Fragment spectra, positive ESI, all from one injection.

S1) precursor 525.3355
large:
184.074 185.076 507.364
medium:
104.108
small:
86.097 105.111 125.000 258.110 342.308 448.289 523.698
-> Probably PC 17:0, C25H50NO8P, as [M+H]+. What was isolated is the M+1 isotope of that ion. Elutes at 2.4 min.

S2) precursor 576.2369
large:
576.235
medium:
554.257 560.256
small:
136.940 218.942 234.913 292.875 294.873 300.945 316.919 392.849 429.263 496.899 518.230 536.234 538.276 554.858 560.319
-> The ion is C26H44KNNaO7S+. This ion alone may not settle the call. Elutes at 0.4 min.

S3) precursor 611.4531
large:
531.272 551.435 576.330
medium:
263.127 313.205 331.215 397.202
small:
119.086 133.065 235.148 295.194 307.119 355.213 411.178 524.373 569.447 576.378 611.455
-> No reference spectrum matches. No confident formula. Precursor loses C2H4O2 to 551.435. Fragments with one fitting formula: 119.086 C9H11+. Elutes at 2.2 min.

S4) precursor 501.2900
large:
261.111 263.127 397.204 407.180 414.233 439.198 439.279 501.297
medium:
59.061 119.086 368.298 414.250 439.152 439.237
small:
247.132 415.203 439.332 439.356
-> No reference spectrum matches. No confident formula. Fragments with one fitting formula: 119.086 C9H11+, 59.061 C2H7N2+. Elutes at 1.0 min.

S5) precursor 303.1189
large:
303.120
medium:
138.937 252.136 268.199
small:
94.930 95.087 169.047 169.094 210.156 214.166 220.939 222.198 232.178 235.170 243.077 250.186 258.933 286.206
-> Tentative composition C15H20NaO5+. This ion alone may not settle the call. Elutes at 0.5 min.

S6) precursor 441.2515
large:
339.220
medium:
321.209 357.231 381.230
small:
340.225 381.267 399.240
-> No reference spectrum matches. Tentative formulas, best first: C20H43O6P2+ (88% of fragment height). Precursor loses C2H4O2 to 381.230. Elutes at 2.4 min.

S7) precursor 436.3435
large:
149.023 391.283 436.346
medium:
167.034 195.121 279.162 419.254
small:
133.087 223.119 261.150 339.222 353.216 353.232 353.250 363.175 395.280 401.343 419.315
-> Ion C26H46NO4+, likely [M+NH4]+ of C26H42O4; structure open. A better scan would help confirm this. Elutes at 2.9 min.
Assigned peaks: 149.023 C8H5O3+; 167.034 C8H7O4+; 223.119 C12H17NO3+•; 391.283 C24H39O4+ (loss of C2H7N); 419.315 C26H43O4+ (loss of NH3); 436.346 C26H46NO4+ precursor

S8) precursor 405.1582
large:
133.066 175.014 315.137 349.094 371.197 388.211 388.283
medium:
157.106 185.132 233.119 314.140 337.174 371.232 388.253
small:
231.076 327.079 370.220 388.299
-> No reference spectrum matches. No confident formula. Precursor loses C4H8 to 349.094. Elutes at 1.0 min.

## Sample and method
Species: Mus musculus
Run details: time: 10 months; material: plasma; treatment: maternal control diet, no BPA
Data set: Metabolomics Workbench ST000670 - GNPS - Exposure to high fat diets and bisphenol
Tags: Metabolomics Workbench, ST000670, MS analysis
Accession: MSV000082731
